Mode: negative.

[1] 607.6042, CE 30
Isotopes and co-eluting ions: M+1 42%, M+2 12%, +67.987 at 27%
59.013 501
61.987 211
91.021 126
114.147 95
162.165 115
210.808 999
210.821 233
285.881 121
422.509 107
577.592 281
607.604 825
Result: Likely inorganic or metal-containing ion. Estimated probability 0.80. RT = 21.9 min

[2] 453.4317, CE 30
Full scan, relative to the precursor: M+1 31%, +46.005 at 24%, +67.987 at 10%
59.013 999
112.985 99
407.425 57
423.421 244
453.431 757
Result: Composition C29H57O3-; not identified further. RT = 21.9 min

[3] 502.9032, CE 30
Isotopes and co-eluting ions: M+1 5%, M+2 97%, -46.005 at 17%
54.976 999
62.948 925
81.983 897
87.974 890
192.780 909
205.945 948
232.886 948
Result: Likely inorganic or metal-containing ion. Estimated probability 0.65. RT = 21.9 min

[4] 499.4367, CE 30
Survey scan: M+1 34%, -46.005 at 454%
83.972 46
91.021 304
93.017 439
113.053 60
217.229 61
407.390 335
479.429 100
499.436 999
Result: Composition C30H59O5-; not identified further. This ion alone may not settle the call. RT = 21.9 min

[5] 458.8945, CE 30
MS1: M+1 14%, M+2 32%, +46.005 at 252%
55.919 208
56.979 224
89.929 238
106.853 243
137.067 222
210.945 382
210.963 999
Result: Likely inorganic or metal-containing ion. Estimated probability 0.65. RT = 21.9 min

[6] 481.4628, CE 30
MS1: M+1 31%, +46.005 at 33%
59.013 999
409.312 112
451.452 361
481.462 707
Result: Composition C31H61O3-; not identified further. RT = 21.9 min

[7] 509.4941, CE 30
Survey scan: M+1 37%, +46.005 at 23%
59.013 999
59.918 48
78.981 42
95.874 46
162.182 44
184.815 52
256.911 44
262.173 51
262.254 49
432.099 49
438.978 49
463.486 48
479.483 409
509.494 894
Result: Tentative composition C33H65O3-. Estimated probability 0.79. RT = 21.9 min.
Peaks:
  m/z 509.494 C33H65O3- precursor
  m/z 479.483 C32H63O2-
  m/z 59.013 C2H3O2-

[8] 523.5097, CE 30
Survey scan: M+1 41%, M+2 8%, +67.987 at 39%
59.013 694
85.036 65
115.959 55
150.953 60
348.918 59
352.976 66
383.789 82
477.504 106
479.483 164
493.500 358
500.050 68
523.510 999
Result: Composition C34H67O3-; not identified further. RT = 22.0 min

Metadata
Instrument: Thermo Q Exactive HF-X Orbitrap
Run details: method: reversed phase C30, polarity switching; run type: pooled QC; material: Blood (plasma); sample source: Plasma VLDL Fraction; sec fraction: QC Pool; chromatography: Reversed phase; Thermo Accucore C30 (150 x 2.1 mm, 2.6 µm)
Data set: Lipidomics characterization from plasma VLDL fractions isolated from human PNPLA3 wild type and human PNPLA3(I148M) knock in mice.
